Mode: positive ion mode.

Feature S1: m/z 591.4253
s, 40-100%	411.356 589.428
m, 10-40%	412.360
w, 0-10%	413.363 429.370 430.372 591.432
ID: Best ion formula, uncertain: C35H59O7+. A better scan would help confirm this. Much of the strong signal is not assigned to this ion. Eluted at 360 s.

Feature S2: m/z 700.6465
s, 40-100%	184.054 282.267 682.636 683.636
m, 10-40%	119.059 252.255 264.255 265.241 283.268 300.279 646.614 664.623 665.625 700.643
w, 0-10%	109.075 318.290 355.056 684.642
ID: Best ion formula, uncertain: C42H86NO6+. A better scan would help confirm this. Eluted at 434 s.

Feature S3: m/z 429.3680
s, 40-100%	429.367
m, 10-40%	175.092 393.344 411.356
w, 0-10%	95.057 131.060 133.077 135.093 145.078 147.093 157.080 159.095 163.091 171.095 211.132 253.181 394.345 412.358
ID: Neutral losses: H2O to 411.356. Fragments with one fitting formula: 131.060 C8H7N2+. Eluted at 415 s.

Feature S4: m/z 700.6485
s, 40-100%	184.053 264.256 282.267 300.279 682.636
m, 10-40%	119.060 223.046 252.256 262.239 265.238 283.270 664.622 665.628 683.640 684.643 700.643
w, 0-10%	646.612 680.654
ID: Neutral losses: H2O to 682.636. Fragments with one fitting formula: 119.060 C7H7N2+. Eluted at 429 s.

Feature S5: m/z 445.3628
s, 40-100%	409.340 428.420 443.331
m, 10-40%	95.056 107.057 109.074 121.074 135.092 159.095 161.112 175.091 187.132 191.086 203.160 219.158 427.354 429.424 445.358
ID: Neutral losses: 2 H2O to 409.340. Fragments with one fitting formula: 135.092 C8H11N2+. Eluted at 333 s.

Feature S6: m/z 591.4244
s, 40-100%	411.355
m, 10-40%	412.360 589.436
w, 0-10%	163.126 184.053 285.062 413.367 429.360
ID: Best ion formula, uncertain: C35H59O7+. A better scan would help confirm this. Much of the strong signal is not assigned to this ion. Eluted at 364 s.

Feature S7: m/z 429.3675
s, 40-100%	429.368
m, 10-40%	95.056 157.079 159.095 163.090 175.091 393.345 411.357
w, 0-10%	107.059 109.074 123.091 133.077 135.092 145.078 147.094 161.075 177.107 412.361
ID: Neutral losses: H2O to 411.357, 2 H2O to 393.345. Eluted at 420 s.

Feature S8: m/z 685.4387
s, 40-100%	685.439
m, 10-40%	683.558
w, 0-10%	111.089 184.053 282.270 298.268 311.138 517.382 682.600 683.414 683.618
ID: Best ion formula, uncertain: C42H63NaO4P+. This ion alone may not settle the call. Eluted at 448 s.

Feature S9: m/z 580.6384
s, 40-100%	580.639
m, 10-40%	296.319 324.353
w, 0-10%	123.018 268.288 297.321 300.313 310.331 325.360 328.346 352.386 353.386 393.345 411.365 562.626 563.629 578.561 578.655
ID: Neutral losses: H2O to 562.626. Eluted at 463 s.

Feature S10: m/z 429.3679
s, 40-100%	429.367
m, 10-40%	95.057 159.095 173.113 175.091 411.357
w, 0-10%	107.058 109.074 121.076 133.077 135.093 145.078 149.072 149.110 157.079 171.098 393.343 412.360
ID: Neutral losses: H2O to 411.357. Fragments with one fitting formula: 121.076 C7H9N2+. Eluted at 419 s.

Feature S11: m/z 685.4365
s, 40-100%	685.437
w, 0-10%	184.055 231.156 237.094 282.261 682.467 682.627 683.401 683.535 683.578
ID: Composition C42H63NaO4P+; not identified further. This ion alone may not settle the call. Eluted at 442 s.

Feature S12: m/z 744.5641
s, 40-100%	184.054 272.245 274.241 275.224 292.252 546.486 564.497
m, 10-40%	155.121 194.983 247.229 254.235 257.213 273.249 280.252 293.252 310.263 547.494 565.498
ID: Best ion formula, uncertain: C41H78NO10+. Much of the strong signal is not assigned to this ion. Eluted at 381 s.

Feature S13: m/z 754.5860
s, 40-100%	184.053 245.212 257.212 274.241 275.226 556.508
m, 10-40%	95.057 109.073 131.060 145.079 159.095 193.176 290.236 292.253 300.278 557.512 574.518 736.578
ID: Fragments with one fitting formula: 131.060 C8H7N2+. Eluted at 408 s.

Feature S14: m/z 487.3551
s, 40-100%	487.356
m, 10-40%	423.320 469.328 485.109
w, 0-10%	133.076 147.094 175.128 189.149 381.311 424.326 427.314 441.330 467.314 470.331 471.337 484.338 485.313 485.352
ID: Fragments with one fitting formula: 133.076 C8H9N2+. Eluted at 349 s.

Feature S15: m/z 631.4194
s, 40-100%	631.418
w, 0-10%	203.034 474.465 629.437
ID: Best ion formula, uncertain: C35H60NaO8+. A better scan would help confirm this. Eluted at 367 s.

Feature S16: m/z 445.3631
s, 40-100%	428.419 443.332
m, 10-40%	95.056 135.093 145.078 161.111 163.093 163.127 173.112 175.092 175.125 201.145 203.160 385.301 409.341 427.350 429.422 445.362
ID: Neutral losses: 2 H2O to 409.341. Eluted at 335 s.

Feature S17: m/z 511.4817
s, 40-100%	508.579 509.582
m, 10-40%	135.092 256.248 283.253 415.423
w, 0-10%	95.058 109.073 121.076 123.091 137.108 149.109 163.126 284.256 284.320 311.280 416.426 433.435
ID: Fragments with one fitting formula: 135.092 C8H11N2+, 121.076 C7H9N2+. Eluted at 445 s.

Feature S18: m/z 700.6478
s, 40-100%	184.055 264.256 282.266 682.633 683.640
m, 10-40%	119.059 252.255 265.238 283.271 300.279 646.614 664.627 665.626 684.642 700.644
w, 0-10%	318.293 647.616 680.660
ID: Neutral losses: 2 H2O to 664.627, 3 H2O to 646.614. Eluted at 433 s.

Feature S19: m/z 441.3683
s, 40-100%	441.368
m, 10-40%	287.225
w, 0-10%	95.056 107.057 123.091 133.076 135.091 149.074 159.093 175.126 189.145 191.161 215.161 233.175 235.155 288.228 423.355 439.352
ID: Fragments with one fitting formula: 135.091 C8H11N2+, 133.076 C8H9N2+, 123.091 C7H11N2+. Eluted at 398 s.

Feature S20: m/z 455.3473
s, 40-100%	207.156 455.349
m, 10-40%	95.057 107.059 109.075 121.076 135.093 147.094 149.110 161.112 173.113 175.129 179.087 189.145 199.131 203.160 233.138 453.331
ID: Fragments with one fitting formula: 121.076 C7H9N2+. Eluted at 340 s.

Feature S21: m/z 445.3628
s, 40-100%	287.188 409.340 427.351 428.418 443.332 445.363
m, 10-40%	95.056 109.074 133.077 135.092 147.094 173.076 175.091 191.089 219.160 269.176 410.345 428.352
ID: Neutral losses: H2O to 427.351, 2 H2O to 409.340. Eluted at 331 s.

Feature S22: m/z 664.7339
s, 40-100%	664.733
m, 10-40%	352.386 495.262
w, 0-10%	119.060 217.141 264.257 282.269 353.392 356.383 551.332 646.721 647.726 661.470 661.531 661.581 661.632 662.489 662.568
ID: Neutral losses: H2O to 646.721. Fragments with one fitting formula: 119.060 C7H7N2+. Eluted at 454 s.

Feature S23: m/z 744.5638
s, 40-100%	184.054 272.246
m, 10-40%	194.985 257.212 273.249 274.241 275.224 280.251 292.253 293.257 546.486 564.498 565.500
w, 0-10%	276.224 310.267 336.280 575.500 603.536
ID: Neutral losses: C6H12O6 to 564.498. Eluted at 385 s.

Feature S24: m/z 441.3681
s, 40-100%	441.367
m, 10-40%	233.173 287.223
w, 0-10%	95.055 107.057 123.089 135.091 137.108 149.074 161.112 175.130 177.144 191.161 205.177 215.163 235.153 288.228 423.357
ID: Neutral losses: H2O to 423.357. Fragments with one fitting formula: 137.108 C8H13N2+, 135.091 C8H11N2+. Eluted at 396 s.

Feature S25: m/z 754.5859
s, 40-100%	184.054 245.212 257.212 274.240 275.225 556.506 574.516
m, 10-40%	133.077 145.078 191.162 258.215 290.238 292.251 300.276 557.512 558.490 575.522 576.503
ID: Unassigned. Eluted at 410 s.

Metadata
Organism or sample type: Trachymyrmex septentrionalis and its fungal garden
Instrument: impact HD
Study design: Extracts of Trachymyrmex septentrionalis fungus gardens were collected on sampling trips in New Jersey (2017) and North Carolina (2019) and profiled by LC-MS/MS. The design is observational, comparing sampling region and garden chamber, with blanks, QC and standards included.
Chamber: top
Latitude and longitude as deposited: 34.92 N, 79.35 W
Extract: dichloromethane:methanol 2:1
Material: fungus garden
Data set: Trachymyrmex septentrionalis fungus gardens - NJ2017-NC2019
